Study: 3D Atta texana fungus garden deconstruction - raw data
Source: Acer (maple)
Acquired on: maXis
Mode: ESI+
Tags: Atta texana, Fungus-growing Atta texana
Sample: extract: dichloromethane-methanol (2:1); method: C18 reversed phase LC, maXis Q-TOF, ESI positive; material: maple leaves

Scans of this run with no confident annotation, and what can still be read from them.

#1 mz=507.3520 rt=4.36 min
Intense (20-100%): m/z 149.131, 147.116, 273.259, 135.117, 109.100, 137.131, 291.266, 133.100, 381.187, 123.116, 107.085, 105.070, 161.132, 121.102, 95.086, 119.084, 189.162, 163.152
By mass alone: 161.132 C12H17+, 147.116 C11H15+, 135.117 C10H15+, 109.100 C8H13+, 107.085 C8H11+, 105.070 C8H9+, 95.086 C7H11+.

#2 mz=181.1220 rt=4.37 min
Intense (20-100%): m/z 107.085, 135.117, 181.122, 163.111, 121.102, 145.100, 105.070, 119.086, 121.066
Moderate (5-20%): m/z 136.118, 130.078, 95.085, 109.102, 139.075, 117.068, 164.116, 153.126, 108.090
Likely Dihydroactinidiolide, CC1(C)CCCC2(C)OC(=O)C=C12 (C11H16O2, [M+H]+).
Peaks: 181.122: C11H17O2+ (precursor); 163.111: C11H15O+ loss of H2O; 145.100: C11H13+ loss of 2 H2O; 139.075: C8H11O2+ loss of C3H6; 135.117: C10H15+ loss of CH2O2; 130.078: C10H10+•; 121.102: C9H13+ loss of C2H4O2; 119.086: C9H11+ loss of C2H6O2; 107.085: C8H11+ loss of C3H6O2; 105.070: C8H9+ loss of C3H8O2; 95.085: C7H11+ loss of C4H6O2
Chance of each structure for C11H16O2 [M+H]+: Dihydroactinidiolide, CC1(C)CCCC2(C)OC(=O)C=C12 79%; something else 21%

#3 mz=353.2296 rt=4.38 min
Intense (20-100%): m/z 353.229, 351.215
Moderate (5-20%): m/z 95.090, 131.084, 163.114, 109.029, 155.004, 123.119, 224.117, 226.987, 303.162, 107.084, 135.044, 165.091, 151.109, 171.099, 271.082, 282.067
Ion C18H34NaO5+, likely [M+Na]+ of C18H34O5; structure open.

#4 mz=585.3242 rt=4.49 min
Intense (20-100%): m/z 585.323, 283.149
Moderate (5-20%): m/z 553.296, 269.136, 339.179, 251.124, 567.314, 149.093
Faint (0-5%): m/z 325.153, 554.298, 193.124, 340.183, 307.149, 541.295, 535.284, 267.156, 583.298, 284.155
Neutral losses: H2O to 567.314, CH4O to 553.296.

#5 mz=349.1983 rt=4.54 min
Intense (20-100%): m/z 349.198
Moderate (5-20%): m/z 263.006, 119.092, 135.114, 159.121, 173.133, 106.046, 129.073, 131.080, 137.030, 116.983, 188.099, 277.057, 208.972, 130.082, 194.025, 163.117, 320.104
Tentative composition C18H30NaO5+. A better scan would help confirm this.

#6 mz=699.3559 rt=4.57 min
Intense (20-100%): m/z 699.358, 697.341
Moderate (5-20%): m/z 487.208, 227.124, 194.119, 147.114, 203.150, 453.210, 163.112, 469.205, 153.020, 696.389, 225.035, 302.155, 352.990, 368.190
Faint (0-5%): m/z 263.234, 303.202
No annotation.

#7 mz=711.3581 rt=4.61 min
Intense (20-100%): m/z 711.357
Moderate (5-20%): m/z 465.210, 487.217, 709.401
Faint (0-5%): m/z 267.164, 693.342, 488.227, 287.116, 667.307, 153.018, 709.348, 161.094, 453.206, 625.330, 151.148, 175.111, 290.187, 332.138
By mass alone: 151.148 C11H19+.

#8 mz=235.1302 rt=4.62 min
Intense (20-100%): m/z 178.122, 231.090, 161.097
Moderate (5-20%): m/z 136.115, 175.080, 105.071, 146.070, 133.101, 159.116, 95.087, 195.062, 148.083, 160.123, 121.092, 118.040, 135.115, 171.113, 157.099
By mass alone: 171.113 C8H15N2O2+, 118.040 C6H4N3+.

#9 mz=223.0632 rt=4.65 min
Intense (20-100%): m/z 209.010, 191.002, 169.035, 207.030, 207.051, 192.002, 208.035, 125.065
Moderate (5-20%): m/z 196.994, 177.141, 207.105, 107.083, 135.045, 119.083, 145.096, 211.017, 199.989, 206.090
Likely metal adduct ion.

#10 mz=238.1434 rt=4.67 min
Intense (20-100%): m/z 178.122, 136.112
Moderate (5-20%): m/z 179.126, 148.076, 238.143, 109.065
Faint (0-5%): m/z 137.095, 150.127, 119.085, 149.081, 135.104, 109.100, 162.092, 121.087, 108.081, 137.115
Ion C13H20NO3+, likely [M+H]+ of C13H19NO3; structure open.
Peaks: 238.143: C13H20NO3+ (precursor); 178.122: C11H16NO+ loss of C2H4O2; 148.076: C9H10NO+ loss of C4H10O2; 136.112: C9H14N+ loss of C4H6O3; 109.065: C7H9O+ loss of C6H11NO2

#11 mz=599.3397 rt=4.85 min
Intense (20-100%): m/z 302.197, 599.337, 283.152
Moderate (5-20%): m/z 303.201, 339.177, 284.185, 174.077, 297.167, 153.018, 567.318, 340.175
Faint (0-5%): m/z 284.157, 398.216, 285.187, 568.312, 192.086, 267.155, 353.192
Unassigned.

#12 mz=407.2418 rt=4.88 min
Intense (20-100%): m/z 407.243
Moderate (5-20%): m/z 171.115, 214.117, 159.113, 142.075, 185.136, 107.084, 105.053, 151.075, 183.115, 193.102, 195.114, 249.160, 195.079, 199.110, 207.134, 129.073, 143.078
Tentative composition C23H35O6+. A better scan would help confirm this.

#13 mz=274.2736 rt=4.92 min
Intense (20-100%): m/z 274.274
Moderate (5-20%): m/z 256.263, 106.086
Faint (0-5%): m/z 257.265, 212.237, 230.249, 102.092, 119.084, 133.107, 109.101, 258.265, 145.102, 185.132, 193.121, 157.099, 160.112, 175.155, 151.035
Ion C16H36NO2+, likely [M+H]+ of C16H35NO2; structure open. A better scan would help confirm this.
Peaks: 274.274: C16H36NO2+ (precursor); 256.263: C16H34NO+ loss of H2O; 212.237: C14H30N+ loss of C2H6O2; 109.101: C8H13+ loss of C8H23NO2; 106.086: C4H12NO2+ loss of C12H24
Chance of each structure: Palmitic acid, CCCCCCCCCCCCCCCC(=O)O as [M+NH4]+ 7%; Lauryldiethanolamine, CCCCCCCCCCCCN(CCO)CCO as [M+H]+ 5%; something else 88%

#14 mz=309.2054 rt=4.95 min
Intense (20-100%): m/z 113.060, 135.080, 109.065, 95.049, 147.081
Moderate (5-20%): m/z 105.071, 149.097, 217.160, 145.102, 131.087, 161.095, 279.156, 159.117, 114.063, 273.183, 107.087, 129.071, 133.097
Tentative composition C18H29O4+. This ion alone may not settle the call.
Peaks: 161.095: C11H13O+ loss of C7H16O3; 159.117: C12H15+ loss of C6H14O4; 149.097: C10H13O+ loss of C8H16O3; 147.081: C10H11O+ loss of C8H18O3; 145.102: C11H13+ loss of C7H16O4; 135.080: C9H11O+ loss of C9H18O3; 113.060: C6H9O2+ loss of C12H20O2; 109.065: C7H9O+; 95.049: C6H7O+

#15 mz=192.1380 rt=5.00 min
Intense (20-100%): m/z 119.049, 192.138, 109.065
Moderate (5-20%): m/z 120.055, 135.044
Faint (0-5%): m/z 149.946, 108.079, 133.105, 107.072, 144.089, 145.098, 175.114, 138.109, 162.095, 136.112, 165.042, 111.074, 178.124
The ion is C12H18NO+. Likely class: Benzene and substituted derivatives. A better scan would help confirm this.
Peaks: 192.138: C12H18NO+ (precursor); 119.049: C8H7O+ loss of C4H11N; 109.065: C7H9O+ loss of C5H9N
